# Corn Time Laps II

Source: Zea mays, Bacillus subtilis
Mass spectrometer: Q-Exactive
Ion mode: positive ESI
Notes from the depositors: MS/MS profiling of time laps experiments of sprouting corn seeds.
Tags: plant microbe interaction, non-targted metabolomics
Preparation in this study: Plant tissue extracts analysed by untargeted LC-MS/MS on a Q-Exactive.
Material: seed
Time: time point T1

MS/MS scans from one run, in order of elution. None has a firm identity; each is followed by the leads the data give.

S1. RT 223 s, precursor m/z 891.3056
x=205.0472 y=100.0 = C9H10NaO4+
x=439.1375 y=10.2
x=453.1522 y=6.5
x=891.3039 y=24.4 = C44H52NaO18+ precursor
Annotation: Likely formula C44H52O18 ([M+Na]+, ion C44H52NaO18+).
Possible structures for C44H52O18 [M+Na]+ (probability): COc1cc(C(=O)C(CO)Oc2c(OC)cc(C3OCC4C(c5cc(OC)c(OC(CO)C(O)c6cc(OC)c(O)c(OC)c6)c(OC)c5)OCC34)cc2OC)cc(OC)c1O (in silico) (0.14); COc1cc(C(=O)C(CO)Oc2c(OC)cc(C(O)C(CO)Oc3c(OC)cc(C4OCC5C(c6cc(OC)c(O)c(OC)c6)OCC45)cc3OC)cc2OC)cc(OC)c1O (in silico) (0.04); something else (0.82)

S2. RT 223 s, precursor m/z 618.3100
x=76.0217 y=23.8 = C2H6NS+
x=86.0966 y=13.7 = C5H12N+
x=95.0856 y=8.2 = C7H11+
x=109.1012 y=49.4 = C8H13+
x=119.0856 y=7.8 = C9H11+
x=137.0962 y=10.9 = C9H13O+
x=139.1118 y=80.5 = C9H15O+
x=151.1116 y=27.8 = C10H15O+
x=155.1065 y=47.4 = C9H15O2+
x=162.0220 y=28.4 = C5H8NO3S+
x=165.1275 y=12.8 = C11H17O+
x=173.1173 y=100.0 = C9H17O3+
x=177.1272 y=8.5 = C12H17O+
x=179.0485 y=51.2
x=193.1225 y=9.3 = C12H17O2+
x=211.1330 y=20.8 = C12H19O3+
x=233.0588 y=15.7
x=275.2000 y=11.4 = C18H27O2+
x=293.2104 y=73.4 = C18H29O3+
x=308.0907 y=45.1
x=311.2223 y=13.1 = C18H31O4+
x=447.3470 y=8.5
Annotation: Likely formula C28H47N3O10S ([M+H]+, ion C28H48N3O10S+). Likely class: Carboxylic acids and derivatives.

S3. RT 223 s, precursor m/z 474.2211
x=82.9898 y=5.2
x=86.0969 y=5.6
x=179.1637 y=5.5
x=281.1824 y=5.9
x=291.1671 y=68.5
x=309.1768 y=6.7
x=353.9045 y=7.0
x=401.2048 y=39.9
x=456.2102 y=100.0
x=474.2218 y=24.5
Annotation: Neutral losses: H2O to 456.2102. Tentative formulas, best first: C22H33N3NaO7+ (93% of fragment height). The first would be C22H33N3O7 as [M+Na]+. Under C22H33N3NaO7+: main product ions: 456.2102 C22H31N3NaO6+, 401.2048 C20H30N2NaO5+, 291.1671 C14H24N2NaO3+, 281.1824 C13H26N2NaO3+, 86.0969 C5H12N+.

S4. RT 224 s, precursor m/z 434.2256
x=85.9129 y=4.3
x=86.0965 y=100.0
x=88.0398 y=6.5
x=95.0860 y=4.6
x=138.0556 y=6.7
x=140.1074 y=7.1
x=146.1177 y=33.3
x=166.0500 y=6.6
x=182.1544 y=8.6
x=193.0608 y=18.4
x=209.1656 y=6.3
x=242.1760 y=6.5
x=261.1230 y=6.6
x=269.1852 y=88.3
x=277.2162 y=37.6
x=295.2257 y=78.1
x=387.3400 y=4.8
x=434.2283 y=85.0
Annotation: Fragments with one fitting formula: 146.1177 C7H16NO2+, 140.1074 C8H14NO+, 138.0556 C7H8NO2+, 88.0398 C3H6NO2+, 86.0965 C5H12N+. Often a marker: 86.0965 (leucine or isoleucine immonium); isomers are possible.

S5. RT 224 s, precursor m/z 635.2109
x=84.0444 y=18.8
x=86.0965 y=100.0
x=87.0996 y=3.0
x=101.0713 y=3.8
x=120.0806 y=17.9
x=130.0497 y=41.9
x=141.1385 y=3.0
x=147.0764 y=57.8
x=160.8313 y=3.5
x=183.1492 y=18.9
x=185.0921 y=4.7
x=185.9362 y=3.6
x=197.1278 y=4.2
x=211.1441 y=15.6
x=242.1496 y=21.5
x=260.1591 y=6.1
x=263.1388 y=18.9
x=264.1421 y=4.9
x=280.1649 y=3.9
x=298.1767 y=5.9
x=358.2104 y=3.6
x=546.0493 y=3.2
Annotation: Fragments with one fitting formula: 147.0764 C5H11N2O3+, 130.0497 C5H8NO3+, 120.0806 C8H10N+, 86.0965 C5H12N+, 84.0444 C4H6NO+. Often a marker: 120.0806 (phenylalanine immonium), 86.0965 (leucine or isoleucine immonium), 84.0444 (glutamate or glutamine fragment); isomers are possible.

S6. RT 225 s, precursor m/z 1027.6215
x=86.0965 y=100.0 = C5H12N+
x=157.0975 y=10.9 = C7H13N2O2+
x=183.1492 y=76.8 = C10H19N2O+
x=185.0924 y=14.3 = C8H13N2O3+
x=197.1282 y=10.3 = C10H17N2O2+
x=201.1233 y=4.6 = C9H17N2O3+
x=211.1443 y=53.2 = C11H19N2O2+
x=226.1192 y=8.7 = C10H16N3O3+
x=242.1498 y=29.4 = C11H20N3O3+
x=279.1697 y=4.8 = C15H23N2O3+
x=280.1641 y=16.7
x=298.1755 y=28.1 = C14H24N3O4+
x=311.2076 y=5.0
x=339.2037 y=7.8
x=376.2238 y=17.7
x=426.2375 y=4.2
x=463.2531 y=8.5
x=539.3160 y=5.1
x=634.3882 y=4.4
x=652.4054 y=15.0
x=673.3942 y=18.8
x=1027.6198 y=4.5 = C51H83N10O12+ precursor
Annotation: Tentative composition C51H83N10O12+.

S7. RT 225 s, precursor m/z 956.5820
x=86.0965 y=71.8 = C5H12N+
x=143.1180 y=17.3 = C7H15N2O+
x=157.0977 y=15.1 = C7H13N2O2+
x=171.1123 y=11.0 = C8H15N2O2+
x=183.1493 y=100.0 = C10H19N2O+
x=185.0925 y=14.5 = C8H13N2O3+
x=211.1440 y=77.2 = C11H19N2O2+
x=228.1707 y=9.1 = C11H22N3O2+
x=268.1655 y=10.6 = C13H22N3O3+
x=279.1690 y=13.1
x=280.1647 y=27.1 = C14H22N3O3+
x=284.1967 y=4.3 = C14H26N3O3+
x=298.1751 y=48.2
x=355.1973 y=10.6
x=376.2233 y=34.2
x=381.2500 y=8.4
x=463.2508 y=16.3
x=468.2783 y=10.7
x=553.3708 y=4.3
x=581.3669 y=23.4
x=673.3942 y=35.3
x=786.4757 y=4.8
Annotation: Tentative composition C48H78N9O11+.

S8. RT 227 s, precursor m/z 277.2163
x=79.0544 y=18.8 = C6H7+ loss of C12H22O2
x=81.0701 y=23.5 = C6H9+ loss of C12H20O2
x=87.0443 y=17.5 = C4H7O2+ loss of C14H22
x=91.0542 y=12.8 = C7H7+ loss of C11H22O2
x=93.0699 y=31.4 = C7H9+ loss of C11H20O2
x=95.0856 y=21.8 = C7H11+ loss of C11H18O2
x=99.0804 y=10.7 = C6H11O+ loss of C12H18O
x=107.0855 y=22.0 = C8H11+ loss of C10H18O2
x=109.1012 y=12.3 = C8H13+ loss of C10H16O2
x=111.0803 y=10.5 = C7H11O+ loss of C11H18O
x=119.0854 y=10.7 = C9H11+ loss of C9H18O2
x=121.1010 y=18.6 = C9H13+ loss of C9H16O2
x=133.1011 y=14.6 = C10H13+ loss of C8H16O2
x=135.1167 y=26.0 = C10H15+ loss of C8H14O2
x=147.1168 y=13.2 = C11H15+ loss of C7H14O2
x=149.1327 y=15.9 = C11H17+ loss of C7H12O2
x=151.1116 y=11.9 = C10H15O+ loss of C8H14O
x=161.1326 y=10.8 = C12H17+ loss of C6H12O2
x=163.1118 y=15.8 = C11H15O+ loss of C7H14O
x=172.0968 y=33.1
x=259.2062 y=13.6 = C18H27O+ loss of H2O
x=277.2157 y=100.0 = C18H29O2+ precursor
Annotation: Composition C18H29O2+; not identified further. Possibly formed in the source.
